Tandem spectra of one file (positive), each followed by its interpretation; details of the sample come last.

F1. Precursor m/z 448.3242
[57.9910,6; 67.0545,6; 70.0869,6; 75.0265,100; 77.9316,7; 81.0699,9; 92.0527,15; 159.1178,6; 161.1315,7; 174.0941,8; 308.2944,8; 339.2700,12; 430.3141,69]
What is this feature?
Tentative composition C27H46NO2S+. (p = 0.58). Retention time: 6.0 min.
Peak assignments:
- 430.3141: C27H44NOS+
- 308.2944: C20H38NO+
- 174.0941: C8H16NOS+
- 161.1315: C12H17+
- 92.0527: C3H10NS+
- 81.0699: C6H9+
- 75.0265: C3H7S+
- 67.0545: C5H7+
Possible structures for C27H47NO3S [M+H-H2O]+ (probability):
- 0.41 CSCCNC(=O)CCC(C)C1CCC2C3C(O)CC4CC(O)CCC4(C)C3CCC12C
- 0.05 CSCCNC(=O)CCC(C)C1CCC2C3CCC4CC(O)CCC4(C)C3CC(O)C12C
- 0.54 something else

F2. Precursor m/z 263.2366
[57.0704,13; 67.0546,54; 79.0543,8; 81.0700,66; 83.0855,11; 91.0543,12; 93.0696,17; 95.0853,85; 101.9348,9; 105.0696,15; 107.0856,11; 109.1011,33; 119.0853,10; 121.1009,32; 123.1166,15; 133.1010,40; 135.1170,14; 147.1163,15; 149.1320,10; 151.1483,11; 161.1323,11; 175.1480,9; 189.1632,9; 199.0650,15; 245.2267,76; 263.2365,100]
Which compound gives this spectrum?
Ion formula C18H31O+; adduct and structure open. Class: Fatty Acyls. (p = 1.00). Retention time: 6.0 min.
Peak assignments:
- 263.2365: C18H31O+ (precursor)
- 245.2267: C18H29+
- 189.1632: C14H21+
- 175.1480: C13H19+
- 161.1323: C12H17+
- 151.1483: C11H19+
- 149.1320: C11H17+
- 147.1163: C11H15+
- 135.1170: C10H15+
- 133.1010: C10H13+
- 123.1166: C9H15+
- 121.1009: C9H13+
- 119.0853: C9H11+
- 109.1011: C8H13+
- 107.0856: C8H11+
- 105.0696: C8H9+
- 95.0853: C7H11+
- 93.0696: C7H9+
- 91.0543: C7H7+
- 83.0855: C6H11+
- 81.0700: C6H9+
- 79.0543: C6H7+
- 67.0546: C5H7+
- 57.0704: C4H9+

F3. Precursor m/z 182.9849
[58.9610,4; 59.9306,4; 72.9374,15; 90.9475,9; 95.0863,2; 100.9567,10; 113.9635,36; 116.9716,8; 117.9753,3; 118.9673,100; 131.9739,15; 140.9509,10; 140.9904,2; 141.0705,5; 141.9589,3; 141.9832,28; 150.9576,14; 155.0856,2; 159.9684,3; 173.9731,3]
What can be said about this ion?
Reads as inorganic or metal-containing ion. (p = 0.80). Retention time: 6.0 min.

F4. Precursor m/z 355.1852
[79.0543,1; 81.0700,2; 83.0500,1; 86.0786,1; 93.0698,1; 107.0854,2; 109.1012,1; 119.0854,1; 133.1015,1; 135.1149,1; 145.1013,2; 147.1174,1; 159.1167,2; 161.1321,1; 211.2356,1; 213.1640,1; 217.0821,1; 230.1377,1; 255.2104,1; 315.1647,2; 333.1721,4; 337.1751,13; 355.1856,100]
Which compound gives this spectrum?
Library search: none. No confident formula. Precursor loses H2O to 337.1751. By mass alone: 161.1321 C12H17+, 159.1167 C12H15+, 147.1174 C11H15+, 145.1013 C11H13+, 133.1015 C10H13+, 119.0854 C9H11+, 109.1012 C8H13+, 107.0854 C8H11+, 93.0698 C7H9+, 81.0700 C6H9+, 79.0543 C6H7+. Retention time: 6.0 min.

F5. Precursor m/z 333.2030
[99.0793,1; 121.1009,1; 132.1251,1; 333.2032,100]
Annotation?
Ion formula C18H30NaO4+; adduct and structure open. Another ion of the same compound would help confirm this. Retention time: 6.0 min.

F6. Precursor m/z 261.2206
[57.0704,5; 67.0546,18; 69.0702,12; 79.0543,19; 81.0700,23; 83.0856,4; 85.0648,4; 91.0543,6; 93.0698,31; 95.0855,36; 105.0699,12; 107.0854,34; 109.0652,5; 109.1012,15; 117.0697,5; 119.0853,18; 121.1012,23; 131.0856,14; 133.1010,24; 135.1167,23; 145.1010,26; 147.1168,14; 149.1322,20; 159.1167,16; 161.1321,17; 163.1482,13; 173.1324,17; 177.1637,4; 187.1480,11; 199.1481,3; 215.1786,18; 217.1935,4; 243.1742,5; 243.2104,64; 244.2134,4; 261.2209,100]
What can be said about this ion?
A weak lead: FA 18:3, C18H30O2, [M+H-H2O]+. (p = 0.54). Retention time: 6.1 min.
Peak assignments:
- 261.2209: C18H29O+ (precursor)
- 243.2104: C18H27+
- 215.1786: C16H23+
- 199.1481: C15H19+
- 187.1480: C14H19+
- 177.1637: C13H21+
- 173.1324: C13H17+
- 163.1482: C12H19+
- 161.1321: C12H17+
- 159.1167: C12H15+
- 149.1322: C11H17+
- 147.1168: C11H15+
- 145.1010: C11H13+
- 135.1167: C10H15+
- 133.1010: C10H13+
- 131.0856: C10H11+
- 121.1012: C9H13+
- 119.0853: C9H11+
- 117.0697: C9H9+
- 109.1012: C8H13+
- 109.0652: C7H9O+
- 107.0854: C8H11+
- 105.0699: C8H9+
- 95.0855: C7H11+
- 93.0698: C7H9+
- 91.0543: C7H7+
- 85.0648: C5H9O+
- 83.0856: C6H11+
- 81.0700: C6H9+
- 79.0543: C6H7+
- 69.0702: C5H9+
- 67.0546: C5H7+
- 57.0704: C4H9+

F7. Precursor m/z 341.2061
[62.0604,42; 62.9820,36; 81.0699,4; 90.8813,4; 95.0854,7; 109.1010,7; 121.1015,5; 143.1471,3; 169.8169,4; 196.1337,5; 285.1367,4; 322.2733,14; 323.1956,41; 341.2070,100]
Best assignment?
Tentative composition C17H29N2O5+. This spectrum alone may not be enough to confirm it. (p = 0.61). Retention time: 6.1 min.
Peak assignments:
- 341.2070: C17H29N2O5+ (precursor)
- 323.1956: C17H27N2O4+
- 196.1337: C11H18NO2+
- 121.1015: C9H13+
- 109.1010: C8H13+
- 95.0854: C7H11+
- 81.0699: C6H9+
- 62.0604: C2H8NO+

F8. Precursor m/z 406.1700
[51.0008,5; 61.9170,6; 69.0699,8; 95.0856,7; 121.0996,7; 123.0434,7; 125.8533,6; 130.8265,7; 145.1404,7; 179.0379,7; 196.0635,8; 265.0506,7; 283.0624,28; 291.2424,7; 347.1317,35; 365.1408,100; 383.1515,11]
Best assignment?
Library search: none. No confident formula. By mass alone: 95.0856 C7H11+, 69.0699 C5H9+. Retention time: 6.1 min.

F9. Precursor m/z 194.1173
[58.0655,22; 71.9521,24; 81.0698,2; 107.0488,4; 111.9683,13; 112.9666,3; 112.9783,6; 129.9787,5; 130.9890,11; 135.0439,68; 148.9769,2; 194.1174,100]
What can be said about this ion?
C11H16NO2+; most likely C11H16NO2 as [M]+. No structure assigned. (p = 0.81). Retention time: 6.1 min.
Peak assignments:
- 194.1174: C11H16NO2+ (precursor)
- 135.0439: C8H7O2+
- 107.0488: C7H7O+
- 58.0655: C3H8N+
Possible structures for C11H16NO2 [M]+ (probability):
- 0.48 (4-carboxyphenyl)methyl-trimethylazanium, C[N+](C)(C)Cc1ccc(C(=O)O)cc1
- 0.03 (3-carboxyphenyl)methyl-trimethylazanium, C[N+](C)(C)Cc1cccc(C(=O)O)c1
- 0.49 something else

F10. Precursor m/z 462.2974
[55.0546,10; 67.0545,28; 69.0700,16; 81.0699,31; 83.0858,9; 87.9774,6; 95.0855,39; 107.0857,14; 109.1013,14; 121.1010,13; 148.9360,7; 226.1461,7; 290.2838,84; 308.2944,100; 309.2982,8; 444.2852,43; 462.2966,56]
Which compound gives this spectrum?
Likely the lipid LPE O-18:3 (C23H44NO6P, [M+H]+). (p = 0.81). Retention time: 6.1 min.
Peak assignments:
- 462.2966: C23H45NO6P+ (precursor)
- 308.2944: C20H38NO+
- 290.2838: C20H36N+
- 121.1010: C9H13+
- 109.1013: C8H13+
- 107.0857: C8H11+
- 95.0855: C7H11+
- 83.0858: C6H11+
- 81.0699: C6H9+
- 69.0700: C5H9+
- 67.0545: C5H7+
- 55.0546: C4H7+

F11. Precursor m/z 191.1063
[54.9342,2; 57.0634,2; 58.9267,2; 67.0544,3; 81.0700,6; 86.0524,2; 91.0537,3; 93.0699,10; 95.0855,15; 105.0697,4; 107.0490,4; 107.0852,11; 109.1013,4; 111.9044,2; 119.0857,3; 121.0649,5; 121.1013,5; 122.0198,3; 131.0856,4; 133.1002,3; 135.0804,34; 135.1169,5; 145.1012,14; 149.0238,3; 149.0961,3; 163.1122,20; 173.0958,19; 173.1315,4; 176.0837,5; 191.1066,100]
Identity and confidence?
Ion formula C12H15O2+; adduct and structure open. A better scan would help confirm this. (p = 0.97). Retention time: 6.2 min.
Peak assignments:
- 191.1066: C12H15O2+ (precursor)
- 176.0837: C11H12O2+•
- 173.0958: C12H13O+
- 163.1122: C11H15O+
- 149.0961: C10H13O+
- 145.1012: C11H13+
- 135.1169: C10H15+
- 135.0804: C9H11O+
- 133.1002: C10H13+
- 131.0856: C10H11+
- 121.1013: C9H13+
- 121.0649: C8H9O+
- 119.0857: C9H11+
- 109.1013: C8H13+
- 107.0852: C8H11+
- 107.0490: C7H7O+
- 105.0697: C8H9+
- 95.0855: C7H11+
- 93.0699: C7H9+
- 91.0537: C7H7+
- 81.0700: C6H9+
- 67.0544: C5H7+

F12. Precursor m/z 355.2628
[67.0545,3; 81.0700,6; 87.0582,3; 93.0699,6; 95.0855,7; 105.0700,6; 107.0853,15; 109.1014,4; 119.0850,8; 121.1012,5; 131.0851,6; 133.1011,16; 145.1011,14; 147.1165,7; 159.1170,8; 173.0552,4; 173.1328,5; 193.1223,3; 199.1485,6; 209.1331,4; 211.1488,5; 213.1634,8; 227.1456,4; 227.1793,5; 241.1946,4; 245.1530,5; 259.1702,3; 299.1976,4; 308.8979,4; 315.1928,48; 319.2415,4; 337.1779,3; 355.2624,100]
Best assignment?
C24H35O2+; most likely C24H38O4 as [M+H-2H2O]+. No structure assigned. Class: Steroids and steroid derivatives. (p = 0.84). Retention time: 6.2 min.
Peak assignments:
- 355.2624: C24H35O2+ (precursor)
- 319.2415: C24H31+
- 259.1702: C17H23O2+
- 245.1530: C16H21O2+
- 241.1946: C18H25+
- 227.1793: C17H23+
- 213.1634: C16H21+
- 211.1488: C16H19+
- 209.1331: C16H17+
- 199.1485: C15H19+
- 193.1223: C12H17O2+
- 173.1328: C13H17+
- 159.1170: C12H15+
- 147.1165: C11H15+
- 145.1011: C11H13+
- 133.1011: C10H13+
- 131.0851: C10H11+
- 121.1012: C9H13+
- 119.0850: C9H11+
- 109.1014: C8H13+
- 107.0853: C8H11+
- 105.0700: C8H9+
- 95.0855: C7H11+
- 93.0699: C7H9+
- 81.0700: C6H9+
- 67.0545: C5H7+

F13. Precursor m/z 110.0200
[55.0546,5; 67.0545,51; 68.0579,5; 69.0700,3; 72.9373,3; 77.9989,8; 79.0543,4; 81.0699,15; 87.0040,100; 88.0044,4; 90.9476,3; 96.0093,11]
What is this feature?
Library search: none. No confident formula. Retention time: 6.2 min.

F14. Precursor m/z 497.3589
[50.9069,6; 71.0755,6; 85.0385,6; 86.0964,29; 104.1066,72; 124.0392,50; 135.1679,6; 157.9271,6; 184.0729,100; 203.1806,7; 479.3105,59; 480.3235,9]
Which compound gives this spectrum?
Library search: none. No confident formula. By mass alone: 124.0392 C6H6NO2+, 104.1066 C5H14NO+, 86.0964 C5H12N+. Retention time: 6.2 min.

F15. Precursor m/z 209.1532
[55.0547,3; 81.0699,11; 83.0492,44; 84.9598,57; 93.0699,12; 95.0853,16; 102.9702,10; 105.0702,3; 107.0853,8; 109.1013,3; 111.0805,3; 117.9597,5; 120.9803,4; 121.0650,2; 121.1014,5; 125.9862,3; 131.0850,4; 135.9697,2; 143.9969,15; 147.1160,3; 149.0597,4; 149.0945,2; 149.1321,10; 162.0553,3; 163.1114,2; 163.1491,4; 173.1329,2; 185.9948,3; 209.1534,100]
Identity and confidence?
Ion formula C13H21O2+; adduct and structure open. (p = 1.00). Retention time: 6.3 min.
Peak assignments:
- 209.1534: C13H21O2+ (precursor)
- 173.1329: C13H17+
- 163.1114: C11H15O+
- 149.1321: C11H17+
- 147.1160: C11H15+
- 131.0850: C10H11+
- 121.1014: C9H13+
- 121.0650: C8H9O+
- 111.0805: C7H11O+
- 109.1013: C8H13+
- 107.0853: C8H11+
- 105.0702: C8H9+
- 95.0853: C7H11+
- 93.0699: C7H9+
- 83.0492: C5H7O+
- 81.0699: C6H9+
- 55.0547: C4H7+
Possible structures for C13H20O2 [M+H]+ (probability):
- 0.46 CC(=O)C=CC12OC1(C)CCCC2(C)C
- 0.03 methyl 9-methylidenespiro[4.5]decane-10-carboxylate, C=C1CCCC2(CCCC2)C1C(=O)OC
- 0.51 something else

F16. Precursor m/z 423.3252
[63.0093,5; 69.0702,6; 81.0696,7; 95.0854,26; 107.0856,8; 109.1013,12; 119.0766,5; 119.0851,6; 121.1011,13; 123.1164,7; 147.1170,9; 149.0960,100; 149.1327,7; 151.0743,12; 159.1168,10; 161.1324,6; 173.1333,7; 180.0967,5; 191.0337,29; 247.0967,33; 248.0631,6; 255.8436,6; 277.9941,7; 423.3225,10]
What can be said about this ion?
Tentative composition C29H43O2+. (p = 0.70). Retention time: 6.3 min.
Peak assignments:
- 423.3225: C29H43O2+ (precursor)
- 173.1333: C13H17+
- 161.1324: C12H17+
- 159.1168: C12H15+
- 151.0743: C9H11O2+
- 149.1327: C11H17+
- 149.0960: C10H13O+
- 147.1170: C11H15+
- 123.1164: C9H15+
- 121.1011: C9H13+
- 119.0851: C9H11+
- 109.1013: C8H13+
- 107.0856: C8H11+
- 95.0854: C7H11+
- 81.0696: C6H9+
- 69.0702: C5H9+

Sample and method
Species: Homo sapiens
MS platform: Q Exactive
Study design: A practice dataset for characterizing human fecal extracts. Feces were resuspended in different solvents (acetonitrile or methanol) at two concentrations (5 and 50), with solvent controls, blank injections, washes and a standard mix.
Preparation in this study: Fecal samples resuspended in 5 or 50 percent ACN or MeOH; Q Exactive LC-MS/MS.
Extract: 5% acetonitrile
Material: feces
Dataset: Fecal characterization test dataset
MassIVE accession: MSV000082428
